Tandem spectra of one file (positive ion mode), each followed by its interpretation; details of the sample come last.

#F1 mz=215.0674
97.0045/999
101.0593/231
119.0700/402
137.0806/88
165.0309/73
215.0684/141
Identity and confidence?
Best ion formula, uncertain: C6H16O6P+. tR 138 s.
Fragment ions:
- m/z 215.0684 C6H16O6P+ (precursor)
- m/z 165.0309 C5H10O4P+ (CH6O2 lost)
- m/z 119.0700 C5H11O3+ (CH5O3P lost)
- m/z 101.0593 C5H9O2+
- m/z 97.0045 CH6O3P+

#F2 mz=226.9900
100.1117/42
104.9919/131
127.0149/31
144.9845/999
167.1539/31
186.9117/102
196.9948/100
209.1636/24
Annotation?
Likely inorganic or metal-containing ion. tR 160 s.

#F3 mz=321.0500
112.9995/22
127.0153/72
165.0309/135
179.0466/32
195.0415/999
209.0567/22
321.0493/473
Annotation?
Ranked ion formulas (unconfirmed): C12H14N2NaO5S+ 0.11. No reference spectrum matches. tR 156 s.

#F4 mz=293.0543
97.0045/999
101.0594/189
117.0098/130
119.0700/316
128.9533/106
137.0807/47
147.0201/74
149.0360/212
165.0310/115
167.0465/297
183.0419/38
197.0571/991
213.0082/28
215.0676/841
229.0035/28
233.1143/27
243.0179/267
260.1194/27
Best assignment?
Likely inorganic or metal-containing ion. A better scan would help confirm this. tR 151 s.

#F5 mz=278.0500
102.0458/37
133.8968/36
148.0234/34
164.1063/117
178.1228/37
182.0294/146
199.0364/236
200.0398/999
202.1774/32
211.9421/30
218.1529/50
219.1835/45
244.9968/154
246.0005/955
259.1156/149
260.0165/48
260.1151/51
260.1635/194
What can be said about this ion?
Ranked ion formulas (unconfirmed): C9H12NO9+ 0.09. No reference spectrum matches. tR 145 s.

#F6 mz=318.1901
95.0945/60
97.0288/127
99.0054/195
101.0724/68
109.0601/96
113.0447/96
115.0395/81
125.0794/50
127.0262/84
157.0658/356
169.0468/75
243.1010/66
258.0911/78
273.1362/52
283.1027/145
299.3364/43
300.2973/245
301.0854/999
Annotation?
Composition C15H28NO6+; not identified further. A better scan would help confirm this. Some main peaks are unassigned, so the spectrum may be mixed. tR 181 s.

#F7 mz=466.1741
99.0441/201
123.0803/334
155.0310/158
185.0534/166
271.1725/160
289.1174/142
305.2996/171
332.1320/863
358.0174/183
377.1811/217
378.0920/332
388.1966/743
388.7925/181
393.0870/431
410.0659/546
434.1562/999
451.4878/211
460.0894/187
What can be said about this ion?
Fragments with one fitting formula: 123.0803 C8H11O+, 99.0441 C5H7O2+. Formula: undetermined. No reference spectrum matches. tR 189 s.

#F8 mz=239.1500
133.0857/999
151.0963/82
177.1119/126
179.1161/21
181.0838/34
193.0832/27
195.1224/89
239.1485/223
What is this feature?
[M+H]+ of C10H22O6; a weak lead is pentaethylene glycol, OCCOCCOCCOCCOCCO or something close to it. tR 152 s.
Structure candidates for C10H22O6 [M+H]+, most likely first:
- pentaethylene glycol, OCCOCCOCCOCCOCCO 0.37
- other 0.63
Fragment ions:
- m/z 239.1485 C10H23O6+ (precursor)
- m/z 195.1224 C8H19O5+ (C2H4O lost)
- m/z 177.1119 C8H17O4+ (C2H6O2 lost)
- m/z 151.0963 C6H15O4+ (C4H8O2 lost)
- m/z 133.0857 C6H13O3+

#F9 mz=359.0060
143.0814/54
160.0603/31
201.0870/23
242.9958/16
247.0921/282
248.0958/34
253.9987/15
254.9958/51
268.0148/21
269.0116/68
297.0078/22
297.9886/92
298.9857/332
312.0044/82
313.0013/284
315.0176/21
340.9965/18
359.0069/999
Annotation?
Precursor loses CH2O2 to 313.0013, C2H4O2 to 298.9857. Fragments with one fitting formula: 143.0814 C6H11N2O2+. Formula: undetermined. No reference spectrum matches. tR 128 s.

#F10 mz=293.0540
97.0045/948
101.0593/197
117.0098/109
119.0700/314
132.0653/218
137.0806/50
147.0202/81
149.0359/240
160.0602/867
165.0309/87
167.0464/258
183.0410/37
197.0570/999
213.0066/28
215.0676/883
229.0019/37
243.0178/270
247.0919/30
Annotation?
Likely inorganic or metal-containing ion. A better scan would help confirm this. tR 140 s.

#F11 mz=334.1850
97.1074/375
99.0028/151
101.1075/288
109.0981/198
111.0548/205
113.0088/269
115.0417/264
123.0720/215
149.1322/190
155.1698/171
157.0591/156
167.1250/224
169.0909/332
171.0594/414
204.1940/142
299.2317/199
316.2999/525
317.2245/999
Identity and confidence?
Composition C15H28NO7+; not identified further. A better scan would help confirm this. Some main peaks are unassigned, so the spectrum may be mixed. tR 175 s.

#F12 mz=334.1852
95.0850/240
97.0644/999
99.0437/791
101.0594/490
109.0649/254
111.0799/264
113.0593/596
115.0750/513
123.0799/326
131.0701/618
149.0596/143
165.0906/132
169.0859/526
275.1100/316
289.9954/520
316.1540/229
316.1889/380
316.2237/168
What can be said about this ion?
C15H28NO7+; most likely C15H24O7 as [M+NH4]+. No structure assigned. A better scan would help confirm this. tR 129 s.
Fragment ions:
- m/z 169.0859 C9H13O3+
- m/z 165.0906 C10H13O2+
- m/z 149.0596 C9H9O2+
- m/z 131.0701 C6H11O3+
- m/z 123.0799 C8H11O+
- m/z 115.0750 C6H11O2+
- m/z 113.0593 C6H9O2+
- m/z 111.0799 C7H11O+
- m/z 109.0649 C7H9O+
- m/z 101.0594 C5H9O2+
- m/z 99.0437 C5H7O2+
- m/z 97.0644 C6H9O+
- m/z 95.0850 C7H11+

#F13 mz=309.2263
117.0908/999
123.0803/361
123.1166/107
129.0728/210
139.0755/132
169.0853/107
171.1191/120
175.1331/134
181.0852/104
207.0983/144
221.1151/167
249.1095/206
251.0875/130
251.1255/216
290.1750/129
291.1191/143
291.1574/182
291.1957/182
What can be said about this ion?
Best ion formula, uncertain: C15H33O6+. A better scan would help confirm this. tR 178 s.

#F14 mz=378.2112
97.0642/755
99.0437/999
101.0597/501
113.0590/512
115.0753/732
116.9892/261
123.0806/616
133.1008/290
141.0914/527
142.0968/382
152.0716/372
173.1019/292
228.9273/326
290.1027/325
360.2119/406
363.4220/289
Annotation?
Best ion formula, uncertain: C17H32NO8+. A better scan would help confirm this. tR 186 s.
Fragment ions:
- m/z 141.0914 C8H13O2+
- m/z 133.1008 C10H13+
- m/z 123.0806 C8H11O+
- m/z 115.0753 C6H11O2+
- m/z 113.0590 C6H9O2+
- m/z 101.0597 C5H9O2+
- m/z 99.0437 C5H7O2+
- m/z 97.0642 C6H9O+

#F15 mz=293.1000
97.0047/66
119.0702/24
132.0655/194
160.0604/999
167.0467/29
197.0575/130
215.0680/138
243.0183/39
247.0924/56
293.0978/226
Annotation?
Fragments with one fitting formula: 160.0604 C6H10NO4+, 132.0655 C5H10NO3+. Formula: undetermined. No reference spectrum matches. tR 133 s.

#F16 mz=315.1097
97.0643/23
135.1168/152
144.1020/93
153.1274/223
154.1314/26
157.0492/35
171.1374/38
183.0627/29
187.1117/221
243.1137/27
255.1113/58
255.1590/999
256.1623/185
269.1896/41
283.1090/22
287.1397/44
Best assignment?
Fragments with one fitting formula: 153.1274 C10H17O+, 144.1020 C7H14NO2+, 135.1168 C10H15+. Formula: undetermined. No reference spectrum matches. tR 183 s.

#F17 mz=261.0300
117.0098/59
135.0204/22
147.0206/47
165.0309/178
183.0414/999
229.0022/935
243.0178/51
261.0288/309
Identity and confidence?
Likely metal adduct ion. tR 148 s.

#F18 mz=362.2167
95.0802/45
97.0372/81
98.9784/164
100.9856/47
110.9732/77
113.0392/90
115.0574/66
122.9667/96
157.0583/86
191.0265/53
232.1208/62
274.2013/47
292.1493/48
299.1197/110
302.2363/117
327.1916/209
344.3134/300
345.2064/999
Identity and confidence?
Best ion formula, uncertain: C17H32NO7+. A better scan would help confirm this. Some main peaks are unassigned, so the spectrum may be mixed. tR 182 s.

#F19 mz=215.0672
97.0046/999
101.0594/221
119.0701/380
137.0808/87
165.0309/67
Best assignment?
Best ion formula, uncertain: C6H16O6P+. Class: Organic phosphonic acids and derivatives. tR 149 s.
Fragment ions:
- m/z 165.0309 C5H10O4P+ (CH6O2 lost)
- m/z 119.0701 C5H11O3+ (CH5O3P lost)
- m/z 101.0594 C5H9O2+
- m/z 97.0046 CH6O3P+

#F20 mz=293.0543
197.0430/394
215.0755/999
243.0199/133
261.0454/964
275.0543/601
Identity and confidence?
Likely inorganic or metal-containing ion. A better scan would help confirm this. tR 151 s.

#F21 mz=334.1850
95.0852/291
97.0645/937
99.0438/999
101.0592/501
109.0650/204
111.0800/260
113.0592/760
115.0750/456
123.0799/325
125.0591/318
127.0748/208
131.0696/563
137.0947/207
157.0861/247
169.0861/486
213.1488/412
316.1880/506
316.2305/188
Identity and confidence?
C15H28NO7+; most likely C15H24O7 as [M+NH4]+. No structure assigned. A better scan would help confirm this. tR 174 s.
Fragment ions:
- m/z 213.1488 C12H21O3+
- m/z 169.0861 C9H13O3+
- m/z 157.0861 C8H13O3+
- m/z 131.0696 C6H11O3+
- m/z 127.0748 C7H11O2+
- m/z 125.0591 C7H9O2+
- m/z 123.0799 C8H11O+
- m/z 115.0750 C6H11O2+
- m/z 113.0592 C6H9O2+
- m/z 111.0800 C7H11O+
- m/z 109.0650 C7H9O+
- m/z 101.0592 C5H9O2+
- m/z 99.0438 C5H7O2+
- m/z 97.0645 C6H9O+
- m/z 95.0852 C7H11+

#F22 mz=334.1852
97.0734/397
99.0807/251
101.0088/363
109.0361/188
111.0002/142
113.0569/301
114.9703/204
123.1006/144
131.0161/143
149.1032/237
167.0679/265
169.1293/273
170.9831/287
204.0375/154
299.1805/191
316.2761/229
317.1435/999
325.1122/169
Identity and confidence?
Best ion formula, uncertain: C15H28NO7+. A better scan would help confirm this. Some main peaks are unassigned, so the spectrum may be mixed. tR 130 s.

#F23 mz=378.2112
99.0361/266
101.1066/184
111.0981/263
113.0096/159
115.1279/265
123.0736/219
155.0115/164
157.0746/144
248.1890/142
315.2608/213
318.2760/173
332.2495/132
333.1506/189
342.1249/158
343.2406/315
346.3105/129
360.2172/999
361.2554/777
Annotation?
Best ion formula, uncertain: C17H32NO8+. A better scan would help confirm this. Some main peaks are unassigned, so the spectrum may be mixed. tR 187 s.

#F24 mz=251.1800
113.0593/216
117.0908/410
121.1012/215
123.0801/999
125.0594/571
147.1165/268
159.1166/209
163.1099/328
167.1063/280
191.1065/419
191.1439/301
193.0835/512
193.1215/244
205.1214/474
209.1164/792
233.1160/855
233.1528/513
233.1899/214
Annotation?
Fragments with one fitting formula: 159.1166 C12H15+, 147.1165 C11H15+, 121.1012 C9H13+, 117.0908 C6H13O2+. Formula: undetermined. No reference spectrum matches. tR 175 s.

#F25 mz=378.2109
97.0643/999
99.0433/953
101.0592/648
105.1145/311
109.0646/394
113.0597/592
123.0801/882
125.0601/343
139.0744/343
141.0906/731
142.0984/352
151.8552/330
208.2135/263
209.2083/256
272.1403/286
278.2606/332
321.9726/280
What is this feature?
Best ion formula, uncertain: C17H32NO8+. A better scan would help confirm this. tR 176 s.
Fragment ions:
- m/z 141.0906 C8H13O2+
- m/z 139.0744 C8H11O2+
- m/z 125.0601 C7H9O2+
- m/z 123.0801 C8H11O+
- m/z 113.0597 C6H9O2+
- m/z 109.0646 C7H9O+
- m/z 101.0592 C5H9O2+
- m/z 99.0433 C5H7O2+
- m/z 97.0643 C6H9O+

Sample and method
Source given for the study: Homo sapiens
Acquired on: LTQ Velos ETD
Method: LC-MS/MS lipidomics positive mode
Title: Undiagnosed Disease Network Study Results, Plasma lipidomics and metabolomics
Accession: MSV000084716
